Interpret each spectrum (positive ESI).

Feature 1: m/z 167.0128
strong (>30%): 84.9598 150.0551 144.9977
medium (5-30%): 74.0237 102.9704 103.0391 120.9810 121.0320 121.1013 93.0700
Likely inorganic or metal-containing ion. A better scan would help confirm this. Confidence 0.78. Retention 19 s.

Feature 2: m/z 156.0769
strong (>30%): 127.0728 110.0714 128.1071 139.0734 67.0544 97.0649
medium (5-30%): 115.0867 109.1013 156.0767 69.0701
C6H10N3O2+; most likely C6H9N3O2 as [M+H]+. No structure assigned. Retention 20 s.

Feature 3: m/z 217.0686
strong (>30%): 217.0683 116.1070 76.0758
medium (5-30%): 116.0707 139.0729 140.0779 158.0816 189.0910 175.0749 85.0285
Tentative composition C7H14NaO6+. A better scan would help confirm this. Retention 20 s.

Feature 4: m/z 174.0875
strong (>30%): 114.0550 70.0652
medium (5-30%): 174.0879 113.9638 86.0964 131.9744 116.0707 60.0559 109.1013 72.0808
C6H12N3O3+; most likely C6H11N3O3 as [M+H]+. No structure assigned. Confidence 0.82. Retention 20 s.
Chance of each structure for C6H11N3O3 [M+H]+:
2-oxoarginine, N=C(N)NCCCC(=O)C(=O)O, p=0.53
not listed, p=0.47
Fragment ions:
m/z 70.0652 C4H8N+ loss of C2H4N2O3
m/z 72.0808 C4H10N+ loss of C2H2N2O3
m/z 86.0964 C5H12N+ loss of CN2O3
m/z 114.0550 C5H8NO2+ loss of CH4N2O
m/z 116.0707 C5H10NO2+ loss of CH2N2O
m/z 174.0879 precursor

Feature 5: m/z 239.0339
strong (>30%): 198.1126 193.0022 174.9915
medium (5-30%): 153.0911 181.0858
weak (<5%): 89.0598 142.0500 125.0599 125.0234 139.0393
Likely metal adduct ion. Confidence 0.54. Retention 21 s.

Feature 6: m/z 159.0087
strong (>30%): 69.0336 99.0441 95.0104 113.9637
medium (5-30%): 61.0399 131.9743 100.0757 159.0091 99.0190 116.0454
Composition C4H8NaO3S+; not identified further. Another ion of the same compound would help confirm this. Retention 21 s.

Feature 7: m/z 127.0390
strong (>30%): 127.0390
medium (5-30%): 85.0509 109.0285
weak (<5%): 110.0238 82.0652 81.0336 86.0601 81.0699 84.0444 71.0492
Composition C6H7O3+; not identified further. Retention 21 s.

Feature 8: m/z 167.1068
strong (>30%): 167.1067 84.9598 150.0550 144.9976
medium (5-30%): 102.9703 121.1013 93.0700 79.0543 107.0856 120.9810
Mass differences fit C2H4O2 to 107.0856. Fragments with one fitting formula: 107.0856 C8H11+, 93.0700 C7H9+, 79.0543 C6H7+. Retention 22 s.

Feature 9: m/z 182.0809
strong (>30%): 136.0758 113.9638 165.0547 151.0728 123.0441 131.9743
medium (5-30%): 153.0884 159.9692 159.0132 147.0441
Tentatively Tyrosine, NC(Cc1ccc(O)cc1)C(=O)O (C9H11NO3, [M+H]+). Much of the strong signal is not assigned to this ion. Retention 22 s.

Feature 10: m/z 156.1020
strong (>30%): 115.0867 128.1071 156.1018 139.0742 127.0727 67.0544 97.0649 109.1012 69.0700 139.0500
Composition C8H14NO2+; not identified further. Confidence 1.00. Retention 22 s.
Chance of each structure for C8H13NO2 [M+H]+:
Bemegride, CCC1(C)CC(=O)NC(=O)C1, p=0.23
not listed, p=0.77
Fragment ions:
m/z 67.0544 C5H7+ loss of C3H7NO2
m/z 69.0700 C5H9+ loss of C3H5NO2
m/z 97.0649 C6H9O+ loss of C2H5NO
m/z 128.1071 C7H14NO+ loss of CO
m/z 156.1018 precursor

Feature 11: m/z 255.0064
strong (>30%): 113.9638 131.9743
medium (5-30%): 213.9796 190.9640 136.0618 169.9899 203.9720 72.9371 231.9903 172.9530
Reads as iron adduct ion (FeC8H11N2O4+). Confidence 0.81. Retention 23 s.

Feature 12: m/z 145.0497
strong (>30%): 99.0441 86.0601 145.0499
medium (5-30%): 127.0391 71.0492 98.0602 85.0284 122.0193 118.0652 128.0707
Composition C6H9O4+; not identified further. A better scan would help confirm this. Confidence 0.97. Retention 23 s.
Fragment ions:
m/z 71.0492 C4H7O+ loss of C2H2O3
m/z 85.0284 C4H5O2+ loss of C2H4O2
m/z 99.0441 C5H7O2+ loss of CH2O2
m/z 127.0391 C6H7O3+ loss of H2O
m/z 145.0499 precursor

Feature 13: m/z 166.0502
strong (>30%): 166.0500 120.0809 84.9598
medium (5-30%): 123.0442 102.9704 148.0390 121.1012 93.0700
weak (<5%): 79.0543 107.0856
Composition C8H8NO3+; not identified further. A better scan would help confirm this. Retention 24 s.

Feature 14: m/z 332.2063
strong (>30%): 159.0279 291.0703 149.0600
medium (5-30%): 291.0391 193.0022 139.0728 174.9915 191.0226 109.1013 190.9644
Tentative composition C16H30NO6+. A better scan would help confirm this. Retention 24 s.

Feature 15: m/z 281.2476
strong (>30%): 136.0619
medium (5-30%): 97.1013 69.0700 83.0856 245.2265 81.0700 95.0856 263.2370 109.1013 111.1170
Composition C18H33O2+; not identified further. Much of the strong signal is not assigned to this ion. Retention 24 s.

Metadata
Organism: Alternaria
Instrument: Q Exactive
Sample: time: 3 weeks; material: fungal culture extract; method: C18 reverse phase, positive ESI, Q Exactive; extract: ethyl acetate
Dataset: Chemical and Genetic Fungal Diversity
Repository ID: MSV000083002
